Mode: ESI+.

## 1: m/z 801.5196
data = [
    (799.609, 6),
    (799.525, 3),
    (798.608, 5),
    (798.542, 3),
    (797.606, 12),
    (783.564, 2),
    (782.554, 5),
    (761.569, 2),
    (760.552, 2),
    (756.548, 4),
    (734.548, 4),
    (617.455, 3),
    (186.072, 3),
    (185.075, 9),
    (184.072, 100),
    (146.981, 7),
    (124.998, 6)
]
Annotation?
Tentatively the lipid PC 38:9 (C46H74NO8P, [M+H]+). What was isolated is the M+1 isotope of that ion. Confidence 0.58. Observed at 12.0 min.

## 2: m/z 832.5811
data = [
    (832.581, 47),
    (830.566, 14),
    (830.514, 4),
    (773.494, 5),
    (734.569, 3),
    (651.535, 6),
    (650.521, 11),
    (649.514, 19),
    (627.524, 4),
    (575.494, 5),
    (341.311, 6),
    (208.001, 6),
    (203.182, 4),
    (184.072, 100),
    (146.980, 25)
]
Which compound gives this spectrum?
Ion formula probably C46H84NNaO8P+. Class: Glycerophospholipids. Confidence 0.61. Observed at 12.1 min.

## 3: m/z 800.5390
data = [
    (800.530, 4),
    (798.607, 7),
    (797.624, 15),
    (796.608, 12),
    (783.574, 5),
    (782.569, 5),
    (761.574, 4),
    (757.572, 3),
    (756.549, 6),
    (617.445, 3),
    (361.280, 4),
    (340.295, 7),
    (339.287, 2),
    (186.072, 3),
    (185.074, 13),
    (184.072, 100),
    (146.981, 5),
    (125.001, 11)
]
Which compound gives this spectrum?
Ion formula probably C41H80NNaO10P+. This ion alone may not settle the call. Confidence 0.58. Observed at 12.1 min.
Fragment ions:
  800.530 = C41H80NNaO10P+ (precursor)
  756.549 = C40H80NNaO8P+ loss of CO2
  340.295 = C22H39NNa+

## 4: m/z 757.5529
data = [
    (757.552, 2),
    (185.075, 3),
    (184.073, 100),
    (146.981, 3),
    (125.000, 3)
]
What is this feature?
Likely the lipid PC 34:3 (C42H78NO8P, [M+H]+). What was isolated is the M+1 isotope of that ion. Confidence 0.71. Observed at 12.9 min.

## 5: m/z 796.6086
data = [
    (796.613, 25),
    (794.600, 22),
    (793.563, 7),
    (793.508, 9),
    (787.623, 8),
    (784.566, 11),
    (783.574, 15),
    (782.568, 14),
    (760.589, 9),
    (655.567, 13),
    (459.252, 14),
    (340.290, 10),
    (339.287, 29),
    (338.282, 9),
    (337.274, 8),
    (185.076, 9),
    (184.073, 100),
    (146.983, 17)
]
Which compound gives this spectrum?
Tentatively the lipid PC O-38:5 (C46H84NO7P, [M+H]+). What was isolated is the M+2 isotope of that ion. Confidence 0.51. Observed at 13.0 min.

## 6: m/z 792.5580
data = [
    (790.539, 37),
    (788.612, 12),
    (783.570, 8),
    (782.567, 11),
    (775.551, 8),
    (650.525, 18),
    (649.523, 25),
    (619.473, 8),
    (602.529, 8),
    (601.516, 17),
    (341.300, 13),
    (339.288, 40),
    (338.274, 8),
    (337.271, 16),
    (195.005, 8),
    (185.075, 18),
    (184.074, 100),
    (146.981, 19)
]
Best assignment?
Ion formula probably C45H79NO8P+. This scan alone may not settle the call. Confidence 0.69. Observed at 13.0 min.
Fragment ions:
  650.525 = C39H73NO4P+
  601.516 = C39H69O4+
  339.288 = C21H39O3+
  337.271 = C21H37O3+
  195.005 = C5H8O6P+

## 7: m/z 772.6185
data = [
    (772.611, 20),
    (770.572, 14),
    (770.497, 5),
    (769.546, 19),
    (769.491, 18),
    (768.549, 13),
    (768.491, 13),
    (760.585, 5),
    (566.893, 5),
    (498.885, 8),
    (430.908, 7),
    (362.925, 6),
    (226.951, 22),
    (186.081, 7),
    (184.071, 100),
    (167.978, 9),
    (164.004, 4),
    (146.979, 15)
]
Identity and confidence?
Likely the lipid PC O-36:2 (C44H86NO7P, [M+H]+). Observed at 14.2 min.

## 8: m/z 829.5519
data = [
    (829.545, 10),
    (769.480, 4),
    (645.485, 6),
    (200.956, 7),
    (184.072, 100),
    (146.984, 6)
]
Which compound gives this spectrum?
Ion formula probably C46H80NNaO8P+. What was isolated is the M+1 isotope of that ion. Confidence 0.65. Observed at 14.2 min.

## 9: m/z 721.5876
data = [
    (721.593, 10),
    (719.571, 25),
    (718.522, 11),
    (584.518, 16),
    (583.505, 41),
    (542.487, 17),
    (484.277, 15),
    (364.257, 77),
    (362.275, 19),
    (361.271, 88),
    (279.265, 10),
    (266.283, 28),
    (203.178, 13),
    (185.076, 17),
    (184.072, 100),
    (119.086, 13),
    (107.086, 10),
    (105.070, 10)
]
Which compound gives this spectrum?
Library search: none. No formula scored well. Observed at 14.2 min.

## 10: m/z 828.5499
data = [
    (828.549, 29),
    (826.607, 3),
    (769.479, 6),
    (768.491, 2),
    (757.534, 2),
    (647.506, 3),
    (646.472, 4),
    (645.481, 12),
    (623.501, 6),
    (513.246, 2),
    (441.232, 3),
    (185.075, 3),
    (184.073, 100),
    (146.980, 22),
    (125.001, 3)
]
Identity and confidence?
Ion formula probably C46H80NNaO8P+. Class: Glycerophospholipids. Confidence 0.89. Observed at 15.4 min.
Fragment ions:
  828.549 = C46H80NNaO8P+ (precursor)
  769.479 = C43H71NaO8P+ loss of C3H9N

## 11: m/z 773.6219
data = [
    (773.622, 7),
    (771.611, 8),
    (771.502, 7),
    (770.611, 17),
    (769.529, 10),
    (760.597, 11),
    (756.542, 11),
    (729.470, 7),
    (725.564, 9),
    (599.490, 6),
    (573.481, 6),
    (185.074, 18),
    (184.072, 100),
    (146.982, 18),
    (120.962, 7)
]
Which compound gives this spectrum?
Likely the lipid SM 38:2;O3 (C43H85N2O7P, [M+H]+). This scan alone may not settle the call. Confidence 0.76. Observed at 15.5 min.

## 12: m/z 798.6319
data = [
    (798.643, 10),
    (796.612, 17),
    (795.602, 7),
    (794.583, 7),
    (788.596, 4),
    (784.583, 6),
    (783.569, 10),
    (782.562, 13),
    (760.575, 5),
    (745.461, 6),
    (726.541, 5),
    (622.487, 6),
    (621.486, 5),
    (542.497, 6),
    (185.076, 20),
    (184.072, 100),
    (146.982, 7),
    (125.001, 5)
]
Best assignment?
Ion C46H89NO7P+, likely [M+H]+ of C46H88NO7P; structure open. Class: Glycerophospholipids. This scan alone may not settle the call. Confidence 0.93. Observed at 15.8 min.
Fragment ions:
  798.643 = C46H89NO7P+ (precursor)
  726.541 = C41H77NO7P+ loss of C5H12

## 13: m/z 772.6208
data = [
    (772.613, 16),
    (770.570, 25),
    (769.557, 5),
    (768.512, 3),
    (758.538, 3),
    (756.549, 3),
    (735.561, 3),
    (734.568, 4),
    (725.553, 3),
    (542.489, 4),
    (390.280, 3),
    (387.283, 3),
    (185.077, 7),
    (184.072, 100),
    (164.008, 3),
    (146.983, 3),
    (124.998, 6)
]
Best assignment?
Ion C44H87NO7P+, likely [M+H]+ of C44H86NO7P; structure open. Class: Glycerophospholipids. This scan alone may not settle the call. Confidence 0.81. Observed at 15.8 min.

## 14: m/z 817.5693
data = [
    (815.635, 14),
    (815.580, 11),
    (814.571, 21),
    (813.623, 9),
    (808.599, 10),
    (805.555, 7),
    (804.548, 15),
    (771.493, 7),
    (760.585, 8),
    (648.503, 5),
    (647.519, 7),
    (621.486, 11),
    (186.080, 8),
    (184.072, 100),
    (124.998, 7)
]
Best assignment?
Ion formula probably C43H82N2O10P+. Observed at 15.8 min.

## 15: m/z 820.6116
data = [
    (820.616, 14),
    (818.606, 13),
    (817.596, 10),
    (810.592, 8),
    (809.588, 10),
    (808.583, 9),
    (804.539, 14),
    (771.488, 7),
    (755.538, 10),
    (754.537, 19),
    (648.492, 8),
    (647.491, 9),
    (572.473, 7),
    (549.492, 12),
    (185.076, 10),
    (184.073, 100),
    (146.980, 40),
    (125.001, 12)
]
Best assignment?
Ion formula probably C46H88NNaO7P+. This ion alone may not settle the call. Confidence 0.59. Observed at 16.1 min.
Fragment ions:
  820.616 = C46H88NNaO7P+ (precursor)
  572.473 = C31H68NNaO4P+

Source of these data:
Species: Homo sapiens
MS platform: maXis
Preparation in this study: Tissue sections extracted with ethyl acetate:methanol:water 2:2:1 (1 ml/g), dried, analysed by LC-MS/MS on a maXis high-resolution QTOF.
Extract: ethyl acetate:methanol:water 2:2:1
Clinical group: cystic fibrosis
Material: lung tissue
Data set: Cystic Fibrosis Human lung tissue
Tags: cystic fibrosis, human tissue, lung
Repository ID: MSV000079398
